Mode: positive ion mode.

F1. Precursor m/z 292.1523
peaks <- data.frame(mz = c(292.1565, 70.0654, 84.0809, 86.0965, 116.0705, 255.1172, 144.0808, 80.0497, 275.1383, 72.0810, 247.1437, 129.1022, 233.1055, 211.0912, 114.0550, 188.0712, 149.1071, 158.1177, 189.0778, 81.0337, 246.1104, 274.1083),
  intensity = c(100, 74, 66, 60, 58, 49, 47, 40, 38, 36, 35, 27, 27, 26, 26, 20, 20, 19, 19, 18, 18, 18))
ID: Precursor loses C2H6O to 246.1104. By mass alone: 158.1177 C8H16NO2+, 149.1071 C9H13N2+, 116.0705 C5H10NO2+, 114.0550 C5H8NO2+, 86.0965 C5H12N+, 84.0809 C5H10N+, 81.0337 C5H5O+, 80.0497 C5H6N+, 72.0810 C4H10N+, 70.0654 C4H8N+. Often a marker: 86.0965 (leucine or isoleucine immonium), 84.0809 (lysine or pipecolate immonium), 70.0654 (proline immonium); isomers are possible. Tentative formulas, best first: C16H22NO4+ (67% of fragment height). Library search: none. Retention 115 s.

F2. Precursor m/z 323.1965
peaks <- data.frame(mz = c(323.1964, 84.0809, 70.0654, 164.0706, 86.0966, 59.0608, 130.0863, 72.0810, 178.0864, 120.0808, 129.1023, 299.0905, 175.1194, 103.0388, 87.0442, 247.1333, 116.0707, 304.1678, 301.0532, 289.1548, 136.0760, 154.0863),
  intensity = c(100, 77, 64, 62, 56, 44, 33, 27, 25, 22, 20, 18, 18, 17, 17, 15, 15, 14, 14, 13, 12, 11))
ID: C17H27N2O4+; most likely C17H26N2O4 as [M+H]+. No structure assigned. This scan alone may not settle the call. (p = 0.75). Retention 116 s.
Fragment ions: 59.0608 C2H7N2+; 70.0654 C4H8N+; 72.0810 C4H10N+; 84.0809 C5H10N+; 86.0966 C5H12N+; 87.0442 C4H7O2+; 103.0388 C4H7O3+; 116.0707 C5H10NO2+; 120.0808 C8H10N+; 129.1023 C6H13N2O+; 130.0863 C6H12NO2+; 136.0760 C8H10NO+; 154.0863 C8H12NO2+; 164.0706 C9H10NO2+; 178.0864 C10H12NO2+; 247.1333 C15H19O3+; 289.1548 C16H21N2O3+; 323.1964 C17H27N2O4+ (precursor)

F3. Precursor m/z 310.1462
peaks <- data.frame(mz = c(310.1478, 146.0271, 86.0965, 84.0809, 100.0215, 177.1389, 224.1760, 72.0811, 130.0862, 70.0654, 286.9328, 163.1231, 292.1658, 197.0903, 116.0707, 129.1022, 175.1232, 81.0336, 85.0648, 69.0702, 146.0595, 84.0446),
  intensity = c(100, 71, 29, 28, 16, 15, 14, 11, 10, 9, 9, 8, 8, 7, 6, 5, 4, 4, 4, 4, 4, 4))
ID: By mass alone: 116.0707 C5H10NO2+, 86.0965 C5H12N+, 84.0809 C5H10N+, 84.0446 C4H6NO+, 81.0336 C5H5O+, 72.0811 C4H10N+, 70.0654 C4H8N+, 69.0702 C5H9+. Often a marker: 86.0965 (leucine or isoleucine immonium), 84.0809 (lysine or pipecolate immonium); isomers are possible. Tentative formulas, best first: C16H24NO3S+ (71% of fragment height). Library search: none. Retention 117 s.

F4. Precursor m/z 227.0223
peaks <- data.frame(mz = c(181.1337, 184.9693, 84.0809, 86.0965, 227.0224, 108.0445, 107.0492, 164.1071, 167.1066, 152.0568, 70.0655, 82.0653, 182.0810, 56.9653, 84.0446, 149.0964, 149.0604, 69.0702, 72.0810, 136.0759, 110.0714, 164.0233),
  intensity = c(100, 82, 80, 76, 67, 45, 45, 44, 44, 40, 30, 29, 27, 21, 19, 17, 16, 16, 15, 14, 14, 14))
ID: By mass alone: 84.0446 C4H6NO+, 69.0702 C5H9+. Often a marker: 84.0446 (glutamate or glutamine fragment); isomers are possible. No formula scored well. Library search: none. Retention 118 s.

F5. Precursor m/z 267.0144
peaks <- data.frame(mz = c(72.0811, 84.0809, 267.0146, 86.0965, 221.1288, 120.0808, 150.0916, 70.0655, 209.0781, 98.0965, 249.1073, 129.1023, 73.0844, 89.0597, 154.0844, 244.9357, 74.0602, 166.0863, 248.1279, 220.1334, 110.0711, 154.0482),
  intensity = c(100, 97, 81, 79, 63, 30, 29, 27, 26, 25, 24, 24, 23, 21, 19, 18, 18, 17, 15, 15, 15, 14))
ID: No formula scored well. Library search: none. Retention 118 s.

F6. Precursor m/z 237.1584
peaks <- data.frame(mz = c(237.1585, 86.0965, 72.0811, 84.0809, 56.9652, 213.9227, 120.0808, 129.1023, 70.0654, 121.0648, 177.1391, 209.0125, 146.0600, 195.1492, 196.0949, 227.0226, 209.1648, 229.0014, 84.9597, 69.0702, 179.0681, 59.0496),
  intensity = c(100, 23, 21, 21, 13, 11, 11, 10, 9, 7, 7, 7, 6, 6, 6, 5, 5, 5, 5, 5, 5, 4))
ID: Ion formula probably C13H21N2O2+. (p = 0.55). Retention 119 s.
Fragment ions: 59.0496 C3H7O+; 69.0702 C5H9+; 70.0654 C4H8N+; 72.0811 C4H10N+; 84.0809 C5H10N+; 86.0965 C5H12N+; 120.0808 C8H10N+; 121.0648 C8H9O+; 129.1023 C6H13N2O+; 177.1391 C11H17N2+; 195.1492 C11H19N2O+; 209.1648 C12H21N2O+; 237.1585 C13H21N2O2+ (precursor)

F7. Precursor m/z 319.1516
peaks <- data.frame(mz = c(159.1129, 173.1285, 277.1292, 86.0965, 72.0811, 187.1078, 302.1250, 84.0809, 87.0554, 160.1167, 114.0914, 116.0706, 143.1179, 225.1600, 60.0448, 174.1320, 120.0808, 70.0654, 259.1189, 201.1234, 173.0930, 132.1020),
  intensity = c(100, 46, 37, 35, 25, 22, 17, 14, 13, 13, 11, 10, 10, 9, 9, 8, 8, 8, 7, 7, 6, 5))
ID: Ion formula probably C14H19N6O3+. This scan alone may not settle the call. (p = 0.67). Retention 119 s.
Fragment ions: 60.0448 C2H6NO+; 70.0654 C4H8N+; 72.0811 C4H10N+; 84.0809 C5H10N+; 86.0965 C5H12N+; 87.0554 C3H7N2O+; 114.0914 C6H12NO+; 116.0706 C5H10NO2+; 120.0808 C8H10N+; 132.1020 C6H14NO2+; 143.1179 C7H15N2O+; 159.1129 C7H15N2O2+; 173.0930 C7H13N2O3+; 187.1078 C8H15N2O3+; 259.1189 C13H15N4O2+; 277.1292 C13H17N4O3+; 302.1250 C14H16N5O3+

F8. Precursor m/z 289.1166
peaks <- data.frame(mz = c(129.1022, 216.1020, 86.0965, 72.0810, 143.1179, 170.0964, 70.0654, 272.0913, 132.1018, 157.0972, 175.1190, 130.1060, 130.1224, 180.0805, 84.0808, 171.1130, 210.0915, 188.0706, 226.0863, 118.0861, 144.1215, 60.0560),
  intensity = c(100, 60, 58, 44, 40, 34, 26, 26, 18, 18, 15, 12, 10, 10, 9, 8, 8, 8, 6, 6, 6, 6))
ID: C15H17N2O4+; most likely C15H16N2O4 as [M+H]+. No structure assigned. (p = 0.87). Retention 119 s.
Candidates for C15H16N2O4 [M+H]+, with the chance of each: 0.48 O=C(O)CCC1NC(C(=O)O)Cc2c1[nH]c1ccccc21; 0.52 none of these
Fragment ions: 70.0654 C4H8N+; 72.0810 C4H10N+; 84.0808 C5H10N+; 86.0965 C5H12N+; 118.0861 C5H12NO2+; 157.0972 C7H13N2O2+; 170.0964 C12H12N+; 180.0805 C13H10N+; 188.0706 C11H10NO2+; 210.0915 C14H12NO+; 216.1020 C13H14NO2+; 226.0863 C14H12NO2+; 272.0913 C15H14NO4+

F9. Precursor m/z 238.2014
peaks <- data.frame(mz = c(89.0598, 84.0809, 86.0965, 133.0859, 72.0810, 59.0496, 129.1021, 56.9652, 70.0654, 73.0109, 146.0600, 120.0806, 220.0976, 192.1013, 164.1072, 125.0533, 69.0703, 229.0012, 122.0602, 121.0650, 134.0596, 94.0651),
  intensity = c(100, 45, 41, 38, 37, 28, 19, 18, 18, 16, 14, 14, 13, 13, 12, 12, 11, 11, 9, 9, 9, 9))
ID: Ion formula probably C11H28NO4+. This spectrum alone may not be enough to confirm it. (p = 0.55). Retention 120 s.
Fragment ions: 59.0496 C3H7O+; 69.0703 C5H9+; 89.0598 C4H9O2+

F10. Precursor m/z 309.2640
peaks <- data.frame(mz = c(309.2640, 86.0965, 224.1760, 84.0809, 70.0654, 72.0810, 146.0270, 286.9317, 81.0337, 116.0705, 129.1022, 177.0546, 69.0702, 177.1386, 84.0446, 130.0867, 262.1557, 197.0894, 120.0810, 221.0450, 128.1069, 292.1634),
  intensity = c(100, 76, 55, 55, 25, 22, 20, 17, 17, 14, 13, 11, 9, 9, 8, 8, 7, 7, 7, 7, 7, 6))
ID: By mass alone: 120.0810 C8H10N+, 86.0965 C5H12N+, 84.0809 C5H10N+, 84.0446 C4H6NO+, 81.0337 C5H5O+, 72.0810 C4H10N+, 70.0654 C4H8N+, 69.0702 C5H9+. Often a marker: 86.0965 (leucine or isoleucine immonium), 84.0809 (lysine or pipecolate immonium), 70.0654 (proline immonium); isomers are possible. No formula scored well. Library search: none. Retention 122 s.

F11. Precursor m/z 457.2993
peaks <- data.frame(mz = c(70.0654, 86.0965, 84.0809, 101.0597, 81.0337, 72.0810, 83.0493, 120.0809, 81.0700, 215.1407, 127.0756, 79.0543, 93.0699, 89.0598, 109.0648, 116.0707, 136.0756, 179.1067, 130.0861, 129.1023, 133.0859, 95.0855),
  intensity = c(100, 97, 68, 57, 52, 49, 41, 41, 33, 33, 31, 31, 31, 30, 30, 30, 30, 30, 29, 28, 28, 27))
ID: By mass alone: 127.0756 C7H11O2+, 120.0809 C8H10N+, 116.0707 C5H10NO2+, 95.0855 C7H11+, 93.0699 C7H9+, 89.0598 C4H9O2+, 86.0965 C5H12N+, 84.0809 C5H10N+, 83.0493 C5H7O+, 81.0700 C6H9+, 81.0337 C5H5O+, 79.0543 C6H7+, 72.0810 C4H10N+, 70.0654 C4H8N+. Often a marker: 120.0809 (phenylalanine immonium), 89.0598 (polyethylene glycol unit), 86.0965 (leucine or isoleucine immonium); isomers are possible. No formula scored well. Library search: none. Retention 122 s.

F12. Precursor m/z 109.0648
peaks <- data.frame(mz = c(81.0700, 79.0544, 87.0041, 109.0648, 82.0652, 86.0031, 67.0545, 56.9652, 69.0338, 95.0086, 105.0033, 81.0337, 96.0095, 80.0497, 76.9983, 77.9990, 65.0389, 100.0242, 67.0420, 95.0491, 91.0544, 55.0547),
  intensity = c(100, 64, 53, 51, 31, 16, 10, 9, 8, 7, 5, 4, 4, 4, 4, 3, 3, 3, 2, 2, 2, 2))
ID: C7H9O+; most likely C7H8O as [M+H]+. No structure assigned. This scan alone may not settle the call. (p = 0.89). Retention 122 s.
Fragment ions: 67.0545 C5H7+; 69.0338 C4H5O+; 79.0544 C6H7+; 81.0337 C5H5O+; 81.0700 C6H9+; 109.0648 C7H9O+ (precursor)

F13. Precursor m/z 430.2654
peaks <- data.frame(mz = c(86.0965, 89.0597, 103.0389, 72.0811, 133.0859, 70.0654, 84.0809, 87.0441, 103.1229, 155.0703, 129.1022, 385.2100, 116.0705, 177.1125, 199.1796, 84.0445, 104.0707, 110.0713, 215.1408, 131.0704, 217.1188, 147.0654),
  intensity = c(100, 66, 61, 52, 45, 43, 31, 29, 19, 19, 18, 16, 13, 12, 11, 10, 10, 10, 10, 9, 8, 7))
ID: Ion formula probably C18H40NO10+. This scan alone may not settle the call. (p = 0.68). Retention 122 s.
Fragment ions: 87.0441 C4H7O2+; 89.0597 C4H9O2+; 103.0389 C4H7O3+; 131.0704 C6H11O3+; 133.0859 C6H13O3+; 147.0654 C6H11O4+; 155.0703 C8H11O3+; 177.1125 C8H17O4+

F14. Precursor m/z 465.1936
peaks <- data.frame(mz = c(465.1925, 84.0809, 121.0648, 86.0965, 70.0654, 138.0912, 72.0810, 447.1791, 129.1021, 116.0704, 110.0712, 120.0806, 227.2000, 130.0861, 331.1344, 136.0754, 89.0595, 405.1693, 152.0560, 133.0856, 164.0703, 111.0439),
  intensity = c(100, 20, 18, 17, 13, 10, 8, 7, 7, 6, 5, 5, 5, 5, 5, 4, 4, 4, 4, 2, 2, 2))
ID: By mass alone: 120.0806 C8H10N+, 116.0704 C5H10NO2+, 110.0712 C5H8N3+, 89.0595 C4H9O2+, 86.0965 C5H12N+, 84.0809 C5H10N+, 72.0810 C4H10N+, 70.0654 C4H8N+. Often a marker: 120.0806 (phenylalanine immonium), 110.0712 (histidine immonium), 89.0595 (polyethylene glycol unit); isomers are possible. No formula scored well. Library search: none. Retention 123 s.

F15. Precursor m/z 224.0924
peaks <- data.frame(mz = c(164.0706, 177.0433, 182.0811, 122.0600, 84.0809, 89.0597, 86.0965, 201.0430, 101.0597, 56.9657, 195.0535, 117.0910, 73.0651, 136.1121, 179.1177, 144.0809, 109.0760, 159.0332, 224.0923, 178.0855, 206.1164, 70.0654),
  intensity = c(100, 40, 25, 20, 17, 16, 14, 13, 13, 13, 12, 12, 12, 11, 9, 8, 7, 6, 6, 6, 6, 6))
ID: Ion formula probably C11H14NO4+. (p = 0.57). Retention 128 s.
Fragment ions: 70.0654 C4H8N+; 73.0651 C4H9O+; 84.0809 C5H10N+; 89.0597 C4H9O2+; 101.0597 C5H9O2+; 122.0600 C7H8NO+; 136.1121 C9H14N+; 144.0809 C10H10N+; 164.0706 C9H10NO2+; 178.0855 C10H12NO2+; 182.0811 C9H12NO3+; 195.0535 C9H9NO4+•; 224.0923 C11H14NO4+ (precursor)

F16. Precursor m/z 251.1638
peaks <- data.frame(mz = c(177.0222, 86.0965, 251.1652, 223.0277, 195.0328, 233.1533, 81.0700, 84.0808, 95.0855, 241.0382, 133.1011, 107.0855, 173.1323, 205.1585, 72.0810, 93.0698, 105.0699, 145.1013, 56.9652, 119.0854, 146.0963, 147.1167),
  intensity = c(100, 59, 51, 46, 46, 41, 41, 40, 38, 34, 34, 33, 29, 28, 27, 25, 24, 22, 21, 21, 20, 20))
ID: Precursor loses H2O to 233.1533, CH2O2 to 205.1585. By mass alone: 173.1323 C13H17+, 147.1167 C11H15+, 145.1013 C11H13+, 133.1011 C10H13+, 119.0854 C9H11+, 107.0855 C8H11+, 105.0699 C8H9+, 95.0855 C7H11+, 93.0698 C7H9+, 86.0965 C5H12N+, 84.0808 C5H10N+, 81.0700 C6H9+, 72.0810 C4H10N+. Often a marker: 86.0965 (leucine or isoleucine immonium), 84.0808 (lysine or pipecolate immonium); isomers are possible. No formula scored well. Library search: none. Retention 129 s.

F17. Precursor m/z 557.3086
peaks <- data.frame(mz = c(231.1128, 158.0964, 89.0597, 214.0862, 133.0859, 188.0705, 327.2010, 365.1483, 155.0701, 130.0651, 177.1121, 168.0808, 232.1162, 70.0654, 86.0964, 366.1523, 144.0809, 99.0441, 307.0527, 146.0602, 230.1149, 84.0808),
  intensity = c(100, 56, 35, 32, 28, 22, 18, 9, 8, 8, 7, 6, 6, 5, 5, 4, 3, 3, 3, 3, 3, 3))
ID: By mass alone: 158.0964 C11H12N+, 130.0651 C9H8N+, 89.0597 C4H9O2+, 70.0654 C4H8N+. Often a marker: 89.0597 (polyethylene glycol unit); isomers are possible. No formula scored well. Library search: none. Retention 130 s.

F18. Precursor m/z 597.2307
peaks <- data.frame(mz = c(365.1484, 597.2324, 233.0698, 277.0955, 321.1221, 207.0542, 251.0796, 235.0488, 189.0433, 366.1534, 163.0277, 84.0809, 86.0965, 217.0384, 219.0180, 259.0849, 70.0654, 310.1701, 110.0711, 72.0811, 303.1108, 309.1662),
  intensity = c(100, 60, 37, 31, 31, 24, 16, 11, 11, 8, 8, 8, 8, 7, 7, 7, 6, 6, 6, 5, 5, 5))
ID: By mass alone: 110.0711 C5H8N3+, 86.0965 C5H12N+, 84.0809 C5H10N+, 72.0811 C4H10N+, 70.0654 C4H8N+. No formula scored well. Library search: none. Retention 131 s.

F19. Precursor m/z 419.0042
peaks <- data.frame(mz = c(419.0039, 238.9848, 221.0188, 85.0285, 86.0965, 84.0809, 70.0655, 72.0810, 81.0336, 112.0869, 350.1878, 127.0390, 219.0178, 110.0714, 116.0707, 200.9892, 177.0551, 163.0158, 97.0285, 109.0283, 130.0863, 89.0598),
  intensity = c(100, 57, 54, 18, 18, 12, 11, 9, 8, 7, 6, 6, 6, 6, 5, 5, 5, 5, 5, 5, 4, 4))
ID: By mass alone: 116.0707 C5H10NO2+, 89.0598 C4H9O2+, 86.0965 C5H12N+, 85.0285 C4H5O2+, 84.0809 C5H10N+, 72.0810 C4H10N+, 70.0655 C4H8N+. Often a marker: 86.0965 (leucine or isoleucine immonium), 84.0809 (lysine or pipecolate immonium), 70.0655 (proline immonium); isomers are possible. No formula scored well. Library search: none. Retention 132 s.

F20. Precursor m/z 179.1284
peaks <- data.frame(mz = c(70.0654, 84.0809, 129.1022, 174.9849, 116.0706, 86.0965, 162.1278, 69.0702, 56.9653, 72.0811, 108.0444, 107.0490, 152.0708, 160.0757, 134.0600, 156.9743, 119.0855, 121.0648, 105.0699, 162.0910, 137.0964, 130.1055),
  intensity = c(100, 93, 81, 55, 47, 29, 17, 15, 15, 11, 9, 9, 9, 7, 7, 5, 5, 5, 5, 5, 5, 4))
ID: By mass alone: 86.0965 C5H12N+, 84.0809 C5H10N+, 72.0811 C4H10N+, 70.0654 C4H8N+. Often a marker: 86.0965 (leucine or isoleucine immonium), 84.0809 (lysine or pipecolate immonium), 70.0654 (proline immonium); isomers are possible. No formula scored well. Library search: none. Retention 134 s.

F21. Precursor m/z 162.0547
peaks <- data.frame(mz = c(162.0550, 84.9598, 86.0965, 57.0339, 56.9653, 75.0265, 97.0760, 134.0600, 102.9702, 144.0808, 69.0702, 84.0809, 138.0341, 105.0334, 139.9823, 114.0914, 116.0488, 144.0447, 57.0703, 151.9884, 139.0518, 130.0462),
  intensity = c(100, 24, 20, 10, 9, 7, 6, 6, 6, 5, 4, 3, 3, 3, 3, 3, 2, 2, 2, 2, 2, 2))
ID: Ion formula probably C9H8NO2+. Retention 137 s.

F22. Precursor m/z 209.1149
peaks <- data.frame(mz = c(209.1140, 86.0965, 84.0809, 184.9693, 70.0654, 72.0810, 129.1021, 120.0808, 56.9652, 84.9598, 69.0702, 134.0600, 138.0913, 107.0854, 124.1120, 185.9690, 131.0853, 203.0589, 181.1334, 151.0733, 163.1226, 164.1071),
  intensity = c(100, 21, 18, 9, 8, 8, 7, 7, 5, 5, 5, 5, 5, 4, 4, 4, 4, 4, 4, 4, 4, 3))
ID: By mass alone: 163.1226 C10H15N2+, 86.0965 C5H12N+, 84.0809 C5H10N+, 72.0810 C4H10N+, 70.0654 C4H8N+, 69.0702 C5H9+. Often a marker: 86.0965 (leucine or isoleucine immonium), 84.0809 (lysine or pipecolate immonium), 70.0654 (proline immonium); isomers are possible. No formula scored well. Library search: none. Retention 139 s.

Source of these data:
Species: Homo sapiens
Acquired on: Q Exactive
Study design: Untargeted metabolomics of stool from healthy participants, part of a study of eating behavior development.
This injection: extract: ethanol-water (9:1); method: C18 RP-UHPLC, Q Exactive, positive mode; clinical group: healthy; material: stool
Data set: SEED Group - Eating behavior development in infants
Keywords: Metabolomics
